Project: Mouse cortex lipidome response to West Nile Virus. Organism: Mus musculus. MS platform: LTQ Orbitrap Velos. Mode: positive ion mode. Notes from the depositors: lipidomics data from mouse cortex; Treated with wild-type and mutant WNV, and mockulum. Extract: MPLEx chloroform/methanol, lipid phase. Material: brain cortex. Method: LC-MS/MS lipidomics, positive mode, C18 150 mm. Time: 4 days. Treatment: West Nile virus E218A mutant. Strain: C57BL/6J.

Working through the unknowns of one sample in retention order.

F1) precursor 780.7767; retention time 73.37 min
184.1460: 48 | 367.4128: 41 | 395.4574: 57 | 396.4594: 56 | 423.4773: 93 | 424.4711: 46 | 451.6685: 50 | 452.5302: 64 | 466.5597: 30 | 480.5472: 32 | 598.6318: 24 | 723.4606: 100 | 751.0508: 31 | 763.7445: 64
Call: Best ion formula, uncertain: C50H102NO4+. A better scan would help confirm this.

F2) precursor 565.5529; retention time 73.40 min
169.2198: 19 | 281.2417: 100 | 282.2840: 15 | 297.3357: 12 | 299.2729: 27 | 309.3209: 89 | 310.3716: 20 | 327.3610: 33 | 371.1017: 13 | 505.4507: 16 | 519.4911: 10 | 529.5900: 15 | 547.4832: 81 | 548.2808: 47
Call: Best ion formula, uncertain: C37H73O3+. A better scan would help confirm this.

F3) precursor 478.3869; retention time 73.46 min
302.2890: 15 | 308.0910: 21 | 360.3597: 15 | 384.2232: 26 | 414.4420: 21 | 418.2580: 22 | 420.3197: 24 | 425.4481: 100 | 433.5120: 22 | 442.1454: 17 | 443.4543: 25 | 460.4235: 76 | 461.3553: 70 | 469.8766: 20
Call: Best ion formula, uncertain: C29H52NO4+.

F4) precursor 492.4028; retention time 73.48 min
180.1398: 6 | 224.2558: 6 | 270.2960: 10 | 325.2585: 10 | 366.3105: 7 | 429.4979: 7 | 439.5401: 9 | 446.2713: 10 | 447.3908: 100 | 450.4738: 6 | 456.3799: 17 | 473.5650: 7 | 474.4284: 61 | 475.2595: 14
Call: Best ion formula, uncertain: C30H54NO4+. Much of the strong signal is not assigned to this ion.

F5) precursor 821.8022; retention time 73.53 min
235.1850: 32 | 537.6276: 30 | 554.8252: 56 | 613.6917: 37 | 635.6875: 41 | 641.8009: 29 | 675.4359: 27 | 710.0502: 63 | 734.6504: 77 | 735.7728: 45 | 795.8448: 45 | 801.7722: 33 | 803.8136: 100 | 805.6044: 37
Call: Best ion formula, uncertain: C52H105N2O4+. This ion alone may not settle the call.

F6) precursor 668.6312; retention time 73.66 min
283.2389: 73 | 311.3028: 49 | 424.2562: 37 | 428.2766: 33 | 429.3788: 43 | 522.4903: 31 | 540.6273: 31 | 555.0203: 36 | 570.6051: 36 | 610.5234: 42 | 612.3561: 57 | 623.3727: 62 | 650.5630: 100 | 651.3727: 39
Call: Best ion formula, uncertain: C45H82NO2+. A better scan would help confirm this.

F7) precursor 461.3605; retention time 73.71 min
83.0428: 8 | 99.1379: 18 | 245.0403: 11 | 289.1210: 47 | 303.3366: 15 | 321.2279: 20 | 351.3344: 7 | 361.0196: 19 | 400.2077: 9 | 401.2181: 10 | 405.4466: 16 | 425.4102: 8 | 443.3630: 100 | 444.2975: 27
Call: Ion formula C29H49O4+; adduct and structure open. A better scan would help confirm this. Much of the strong signal is not assigned to this ion.

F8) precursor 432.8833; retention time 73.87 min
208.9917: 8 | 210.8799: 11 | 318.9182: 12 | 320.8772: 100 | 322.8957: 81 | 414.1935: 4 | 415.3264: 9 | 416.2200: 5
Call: Likely inorganic or metal-containing ion. A better scan would help confirm this.

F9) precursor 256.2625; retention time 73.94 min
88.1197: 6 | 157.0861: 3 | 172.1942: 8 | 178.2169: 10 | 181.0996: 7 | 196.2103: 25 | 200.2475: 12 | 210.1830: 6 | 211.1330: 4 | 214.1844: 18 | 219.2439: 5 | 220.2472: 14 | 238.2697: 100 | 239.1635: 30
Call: Best ion formula, uncertain: C16H34NO+. A better scan would help confirm this. Much of the strong signal is not assigned to this ion.

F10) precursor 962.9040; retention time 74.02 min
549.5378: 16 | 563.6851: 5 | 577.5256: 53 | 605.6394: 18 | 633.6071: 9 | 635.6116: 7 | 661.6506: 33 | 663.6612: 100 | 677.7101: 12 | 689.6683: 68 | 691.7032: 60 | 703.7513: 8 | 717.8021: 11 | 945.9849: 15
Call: Best ion formula, uncertain: C61H120NO6+. Class: Glycerolipids.
Assigned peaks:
- 663.6612 = C44H87O3+
- 661.6506 = C44H85O3+

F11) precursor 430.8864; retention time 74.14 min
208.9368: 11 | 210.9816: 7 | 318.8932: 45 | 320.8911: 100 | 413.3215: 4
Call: Likely inorganic or metal-containing ion. A better scan would help confirm this.

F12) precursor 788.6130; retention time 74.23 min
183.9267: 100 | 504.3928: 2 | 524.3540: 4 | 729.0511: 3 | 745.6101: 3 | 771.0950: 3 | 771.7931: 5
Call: Best ion formula, uncertain: C44H87NO8P+. A better scan would help confirm this.

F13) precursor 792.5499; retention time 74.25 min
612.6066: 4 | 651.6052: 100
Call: Best ion formula, uncertain: C45H79NO8P+. Much of the strong signal is not assigned to this ion.

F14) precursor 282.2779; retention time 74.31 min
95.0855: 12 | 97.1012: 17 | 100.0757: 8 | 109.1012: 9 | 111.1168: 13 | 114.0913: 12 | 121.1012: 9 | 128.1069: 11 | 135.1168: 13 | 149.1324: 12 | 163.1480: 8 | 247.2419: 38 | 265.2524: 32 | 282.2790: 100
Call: Tentatively the lipid FA 18:1 amide (C18H35NO, [M+H]+).
Assigned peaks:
- 282.2790 = precursor
- 265.2524 = C18H33O+ loss of NH3
- 247.2419 = C18H31+ loss of H2O + NH3
- 149.1324 = C11H17+ loss of C7H19NO
- 135.1168 = C10H15+ loss of C8H21NO
- 128.1069 = C7H14NO+ loss of C11H22
- 121.1012 = C9H13+ loss of C9H23NO
- 114.0913 = C6H12NO+ loss of C12H24
- 111.1168 = C8H15+ loss of C10H21NO
- 109.1012 = C8H13+ loss of C10H23NO
- 100.0757 = C5H10NO+ loss of C13H26
- 97.1012 = C7H13+ loss of C11H23NO
- 95.0855 = C7H11+ loss of C11H25NO

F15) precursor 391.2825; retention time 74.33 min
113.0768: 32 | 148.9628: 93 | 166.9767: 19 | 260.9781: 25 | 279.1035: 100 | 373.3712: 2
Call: Best ion formula, uncertain: C24H39O4+. A better scan would help confirm this. Much of the strong signal is not assigned to this ion.

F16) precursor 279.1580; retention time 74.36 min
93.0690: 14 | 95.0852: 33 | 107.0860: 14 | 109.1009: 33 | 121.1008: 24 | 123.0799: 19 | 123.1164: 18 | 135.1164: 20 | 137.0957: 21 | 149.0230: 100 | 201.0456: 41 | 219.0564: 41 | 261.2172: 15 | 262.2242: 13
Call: C16H23O4+; most likely C16H22O4 as [M+H]+. No structure assigned. Class: Benzene and substituted derivatives.
Assigned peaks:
- 149.0230 = C8H5O3+ loss of C8H18O
- 137.0957 = C9H13O+ loss of C7H10O3
- 135.1164 = C10H15+ loss of C6H8O4
- 123.1164 = C9H15+ loss of C7H8O4
- 123.0799 = C8H11O+ loss of C8H12O3
- 121.1008 = C9H13+ loss of C7H10O4
- 109.1009 = C8H13+ loss of C8H10O4
- 107.0860 = C8H11+ loss of C8H12O4
- 95.0852 = C7H11+ loss of C9H12O4
- 93.0690 = C7H9+ loss of C9H14O4
Possible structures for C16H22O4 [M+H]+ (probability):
- Dibutyl phthalate, CCCCOC(=O)c1ccccc1C(=O)OCCCC: 30%
- Diisobutyl phthalate, CC(C)COC(=O)c1ccccc1C(=O)OCC(C)C: 7%
- other: 63%

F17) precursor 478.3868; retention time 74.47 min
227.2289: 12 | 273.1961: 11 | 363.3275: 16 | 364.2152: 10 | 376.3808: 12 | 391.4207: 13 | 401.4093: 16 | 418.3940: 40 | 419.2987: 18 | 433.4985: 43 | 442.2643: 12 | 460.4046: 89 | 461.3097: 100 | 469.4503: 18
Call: Best ion formula, uncertain: C29H52NO4+. A better scan would help confirm this. Much of the strong signal is not assigned to this ion.

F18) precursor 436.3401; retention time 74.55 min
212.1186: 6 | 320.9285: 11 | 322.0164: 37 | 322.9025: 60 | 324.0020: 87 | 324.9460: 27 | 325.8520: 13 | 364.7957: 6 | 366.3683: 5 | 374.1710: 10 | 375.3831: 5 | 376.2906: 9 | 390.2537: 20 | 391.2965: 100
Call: Best ion formula, uncertain: C26H46NO4+. A better scan would help confirm this. Much of the strong signal is not assigned to this ion.

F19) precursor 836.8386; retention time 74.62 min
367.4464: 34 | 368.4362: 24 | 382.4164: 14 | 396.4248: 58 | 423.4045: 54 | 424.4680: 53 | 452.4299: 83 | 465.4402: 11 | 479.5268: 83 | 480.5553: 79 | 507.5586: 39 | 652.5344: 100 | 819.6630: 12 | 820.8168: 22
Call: Best ion formula, uncertain: C54H110NO4+. A better scan would help confirm this. Much of the strong signal is not assigned to this ion.

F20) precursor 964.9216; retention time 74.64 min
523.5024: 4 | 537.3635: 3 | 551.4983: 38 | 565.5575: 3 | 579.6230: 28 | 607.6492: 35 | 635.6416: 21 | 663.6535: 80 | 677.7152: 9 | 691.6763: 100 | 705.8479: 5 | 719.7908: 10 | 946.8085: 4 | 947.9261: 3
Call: Best ion formula, uncertain: C61H122NO6+.

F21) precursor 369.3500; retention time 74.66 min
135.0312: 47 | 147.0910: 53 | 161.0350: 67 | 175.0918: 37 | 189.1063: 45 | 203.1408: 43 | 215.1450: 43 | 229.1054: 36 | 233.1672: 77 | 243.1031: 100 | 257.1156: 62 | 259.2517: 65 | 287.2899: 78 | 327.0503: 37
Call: Ion formula C27H45+; adduct and structure open. A better scan would help confirm this. Much of the strong signal is not assigned to this ion.

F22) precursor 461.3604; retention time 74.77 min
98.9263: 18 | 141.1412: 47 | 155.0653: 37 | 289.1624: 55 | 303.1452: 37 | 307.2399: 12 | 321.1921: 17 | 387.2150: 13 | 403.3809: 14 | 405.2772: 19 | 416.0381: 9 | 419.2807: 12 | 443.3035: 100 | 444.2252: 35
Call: Best ion formula, uncertain: C29H49O4+. A better scan would help confirm this. Much of the strong signal is not assigned to this ion.

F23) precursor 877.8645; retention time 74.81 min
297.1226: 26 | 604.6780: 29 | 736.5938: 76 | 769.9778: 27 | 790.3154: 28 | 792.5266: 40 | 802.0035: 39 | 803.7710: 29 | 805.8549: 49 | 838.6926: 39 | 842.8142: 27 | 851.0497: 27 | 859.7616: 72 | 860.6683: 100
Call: Best ion formula, uncertain: C56H113N2O4+. This ion alone may not settle the call.

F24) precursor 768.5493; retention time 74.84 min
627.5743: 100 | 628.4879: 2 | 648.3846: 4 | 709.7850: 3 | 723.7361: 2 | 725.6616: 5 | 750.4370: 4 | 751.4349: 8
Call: Best ion formula, uncertain: C43H79NO8P+. A better scan would help confirm this.

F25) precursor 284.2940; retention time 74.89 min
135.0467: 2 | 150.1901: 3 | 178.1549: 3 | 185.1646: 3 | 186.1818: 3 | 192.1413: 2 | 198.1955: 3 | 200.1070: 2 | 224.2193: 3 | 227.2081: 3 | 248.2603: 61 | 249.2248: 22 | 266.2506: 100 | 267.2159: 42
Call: Best ion formula, uncertain: C18H38NO+. Much of the strong signal is not assigned to this ion.

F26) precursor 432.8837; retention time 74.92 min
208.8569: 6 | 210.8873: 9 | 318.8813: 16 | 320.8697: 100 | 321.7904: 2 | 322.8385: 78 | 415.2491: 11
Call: Likely inorganic or metal-containing ion. A better scan would help confirm this.

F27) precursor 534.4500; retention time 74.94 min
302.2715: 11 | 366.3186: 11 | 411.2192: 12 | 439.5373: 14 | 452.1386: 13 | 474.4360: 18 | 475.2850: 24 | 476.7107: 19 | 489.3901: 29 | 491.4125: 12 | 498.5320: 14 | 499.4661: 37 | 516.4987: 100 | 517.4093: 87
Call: Best ion formula, uncertain: C33H60NO4+. A better scan would help confirm this.

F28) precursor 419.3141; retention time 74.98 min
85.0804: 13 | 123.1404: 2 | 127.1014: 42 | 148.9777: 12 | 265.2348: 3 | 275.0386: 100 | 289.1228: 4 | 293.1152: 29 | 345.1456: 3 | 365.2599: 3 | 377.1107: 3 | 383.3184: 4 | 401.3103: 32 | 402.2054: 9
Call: Best ion formula, uncertain: C26H43O4+. Much of the strong signal is not assigned to this ion.

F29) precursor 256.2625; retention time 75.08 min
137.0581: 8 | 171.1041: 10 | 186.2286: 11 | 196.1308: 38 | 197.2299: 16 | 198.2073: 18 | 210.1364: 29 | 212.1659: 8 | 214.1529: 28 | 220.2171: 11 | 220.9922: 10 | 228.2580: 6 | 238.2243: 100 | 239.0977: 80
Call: Best ion formula, uncertain: C16H34NO+. Much of the strong signal is not assigned to this ion.
